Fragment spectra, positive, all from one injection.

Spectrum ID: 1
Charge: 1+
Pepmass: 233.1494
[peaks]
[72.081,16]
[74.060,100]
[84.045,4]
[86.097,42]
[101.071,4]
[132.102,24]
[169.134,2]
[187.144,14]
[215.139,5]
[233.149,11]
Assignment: C10H21N2O4+; most likely C10H20N2O4 as [M+H]+. No structure assigned. Class: Carboxylic acids and derivatives. Elutes at 87 s.
Candidates for C10H20N2O4 [M+H]+, with the chance of each: Threonylleucine, CC(C)CC(NC(=O)C(N)C(C)O)C(=O)O 30%; Thr-Ile, CCC(C)C(NC(=O)C(N)C(C)O)C(=O)O 10%; none of these 60%
Annotated peaks: 233.149 = precursor; 215.139 = C10H19N2O3+ loss of H2O; 187.144 = C9H19N2O2+ loss of CH2O2; 132.102 = C6H14NO2+; 86.097 = C5H12N+; 84.045 = C4H6NO+; 74.060 = C3H8NO+; 72.081 = C4H10N+

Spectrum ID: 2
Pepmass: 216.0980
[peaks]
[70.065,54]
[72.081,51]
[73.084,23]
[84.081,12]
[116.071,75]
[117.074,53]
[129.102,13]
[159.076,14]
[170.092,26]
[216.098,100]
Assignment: C8H14N3O4+; most likely C8H13N3O4 as [M+H]+. No structure assigned. Elutes at 168 s.
Annotated peaks: 216.098 = precursor; 170.092 = C7H12N3O2+ loss of CH2O2; 159.076 = C6H11N2O3+ loss of C2H3NO; 129.102 = C6H13N2O+ loss of C2HNO3; 116.071 = C5H10NO2+; 84.081 = C5H10N+; 72.081 = C4H10N+; 70.065 = C4H8N+

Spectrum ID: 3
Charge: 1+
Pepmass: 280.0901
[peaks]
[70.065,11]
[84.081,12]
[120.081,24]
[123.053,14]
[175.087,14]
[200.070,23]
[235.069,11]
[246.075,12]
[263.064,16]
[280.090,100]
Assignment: Tentative composition C10H15N3NaO5+. Class: Carboxylic acids and derivatives. Elutes at 177 s.
Annotated peaks: 280.090 = precursor; 263.064 = C10H12N2NaO5+ loss of NH3; 235.069 = C9H12N2NaO4+ loss of CH3NO; 123.053 = C4H8N2NaO+; 120.081 = C8H10N+; 84.081 = C5H10N+; 70.065 = C4H8N+

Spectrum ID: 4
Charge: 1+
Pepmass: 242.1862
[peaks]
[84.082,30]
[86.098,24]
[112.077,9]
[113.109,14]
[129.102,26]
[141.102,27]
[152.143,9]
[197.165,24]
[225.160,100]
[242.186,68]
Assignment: C12H24N3O2+; most likely C12H23N3O2 as [M+H]+. No structure assigned. Elutes at 76 s.
Candidates for C12H23N3O2 [M+H]+, with the chance of each: 3-(4-aminobutyl)-6-(2-methylpropyl)piperazine-2,5-dione, CC(C)CC1NC(=O)C(CCCCN)NC1=O 23%; 3-(4-aminobutyl)-6-[(2S)-butan-2-yl]piperazine-2,5-dione, CCC(C)C1NC(=O)C(CCCCN)NC1=O (in silico) 10%; none of these 67%
Annotated peaks: 242.186 = precursor; 225.160 = C12H21N2O2+ loss of NH3; 197.165 = C11H21N2O+ loss of CH3NO; 152.143 = C10H18N+ loss of C2H6N2O2; 141.102 = C7H13N2O+; 129.102 = C6H13N2O+

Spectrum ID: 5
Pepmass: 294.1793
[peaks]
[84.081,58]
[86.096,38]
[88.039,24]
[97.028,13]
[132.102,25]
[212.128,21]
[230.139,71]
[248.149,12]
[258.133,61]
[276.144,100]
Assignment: C15H24N3O3+; most likely C15H23N3O3 as [M+H]+. No structure assigned. Some main peaks are unassigned, so the spectrum may be mixed. Elutes at 79 s.

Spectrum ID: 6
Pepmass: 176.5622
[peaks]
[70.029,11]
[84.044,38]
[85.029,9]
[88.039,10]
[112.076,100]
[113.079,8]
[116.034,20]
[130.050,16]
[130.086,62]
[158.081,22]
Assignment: Unknown. Elutes at 94 s.

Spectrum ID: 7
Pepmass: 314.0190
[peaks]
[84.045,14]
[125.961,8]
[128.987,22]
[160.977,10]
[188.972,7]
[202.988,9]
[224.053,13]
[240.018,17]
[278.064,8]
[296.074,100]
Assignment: Precursor loses C2H2O3 to 240.018. Low-mass fragments fit 84.045 C4H6NO+. Elutes at 186 s.

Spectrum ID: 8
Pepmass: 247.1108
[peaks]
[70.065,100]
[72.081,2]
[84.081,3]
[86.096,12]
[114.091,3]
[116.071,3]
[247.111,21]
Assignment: [M+H]+ of C10H18N2O3S; probably Methionylproline, CSCCC(N)C(=O)N1CCCC1C(=O)O or a near isomer. Elutes at 134 s.
Candidates for C10H18N2O3S [M+H]+, with the chance of each: Methionylproline, CSCCC(N)C(=O)N1CCCC1C(=O)O 71%; Prolyl-Methionine, CSCCC(NC(=O)C1CCCN1)C(=O)O 4%; none of these 25%
Annotated peaks: 247.111 = precursor; 86.096 = C5H12N+; 70.065 = C4H8N+

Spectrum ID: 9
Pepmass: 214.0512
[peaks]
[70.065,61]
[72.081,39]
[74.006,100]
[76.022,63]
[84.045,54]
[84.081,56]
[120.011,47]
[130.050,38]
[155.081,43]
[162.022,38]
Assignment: Unknown. Elutes at 90 s.

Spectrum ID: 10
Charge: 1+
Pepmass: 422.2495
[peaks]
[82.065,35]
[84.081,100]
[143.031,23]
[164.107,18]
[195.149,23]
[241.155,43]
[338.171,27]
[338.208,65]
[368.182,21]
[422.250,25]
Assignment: C18H36N3O8+; most likely C18H35N3O8 as [M+H]+. No structure assigned. Class: Carboxylic acids and derivatives. This scan alone may not settle the call. Elutes at 107 s.
Annotated peaks: 422.250 = precursor; 338.208 = C17H28N3O4+ loss of CH8O4; 338.171 = C16H24N3O5+ loss of C2H12O3; 241.155 = C12H21N2O3+; 195.149 = C11H19N2O+; 164.107 = C10H14NO+; 84.081 = C5H10N+; 82.065 = C5H8N+

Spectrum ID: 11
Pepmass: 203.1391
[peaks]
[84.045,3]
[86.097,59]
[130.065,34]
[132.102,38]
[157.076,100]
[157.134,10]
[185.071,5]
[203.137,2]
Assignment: The ion is C9H19N2O3+. Elutes at 159 s.

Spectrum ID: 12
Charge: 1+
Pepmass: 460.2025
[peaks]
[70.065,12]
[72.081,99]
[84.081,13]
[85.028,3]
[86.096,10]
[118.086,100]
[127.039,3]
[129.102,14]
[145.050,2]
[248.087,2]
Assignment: Low-mass fragments fit 129.102 C6H13N2O+, 118.086 C5H12NO2+, 86.096 C5H12N+, 84.081 C5H10N+, 72.081 C4H10N+, 70.065 C4H8N+. Elutes at 75 s.

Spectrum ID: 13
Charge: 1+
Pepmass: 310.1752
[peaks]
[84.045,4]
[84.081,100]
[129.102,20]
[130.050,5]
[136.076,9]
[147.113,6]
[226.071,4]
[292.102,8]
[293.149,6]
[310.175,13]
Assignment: Tentatively H-Lys-Tyr-OH, NCCCCC(N)C(=O)NC(Cc1ccc(O)cc1)C(=O)O or a related isomer (C15H23N3O4, [M+H]+). Class: Carboxylic acids and derivatives. Elutes at 73 s.
Candidates for C15H23N3O4 [M+H]+, with the chance of each: H-Lys-Tyr-OH, NCCCCC(N)C(=O)NC(Cc1ccc(O)cc1)C(=O)O 39%; tyrosyllysine, NCCCCC(NC(=O)C(N)Cc1ccc(O)cc1)C(=O)O 16%; none of these 45%
Annotated peaks: 310.175 = precursor; 293.149 = C15H21N2O4+ loss of NH3; 147.113 = C6H15N2O2+; 136.076 = C8H10NO+; 130.050 = C5H8NO3+; 129.102 = C6H13N2O+; 84.081 = C5H10N+; 84.045 = C4H6NO+

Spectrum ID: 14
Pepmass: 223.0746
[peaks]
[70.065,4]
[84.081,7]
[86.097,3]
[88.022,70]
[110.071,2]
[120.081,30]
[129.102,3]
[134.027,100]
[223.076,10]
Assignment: [M+H]+ of C7H14N2O4S; probably Cystathionine, NC(CCSCC(N)C(=O)O)C(=O)O or a near isomer. Class: Carboxylic acids and derivatives. Elutes at 93 s.
Candidates for C7H14N2O4S [M+H]+, with the chance of each: Cystathionine, NC(CCSCC(N)C(=O)O)C(=O)O 44%; none of these 56%
Annotated peaks: 223.076 = precursor; 134.027 = C4H8NO2S+ loss of C3H7NO2; 88.022 = C3H6NS+; 84.081 = C5H10N+; 70.065 = C4H8N+

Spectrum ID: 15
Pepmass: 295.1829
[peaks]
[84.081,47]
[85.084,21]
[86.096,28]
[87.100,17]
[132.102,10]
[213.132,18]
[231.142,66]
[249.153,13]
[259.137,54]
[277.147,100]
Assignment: Low-mass fragments fit 86.096 C5H12N+, 84.081 C5H10N+. Elutes at 128 s.

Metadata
MS platform: Q Exactive
Run type: blank
Method: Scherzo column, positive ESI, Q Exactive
Study: Tomato Endophyte Positive Mode
Tags: Tomato, Endophyte
Repository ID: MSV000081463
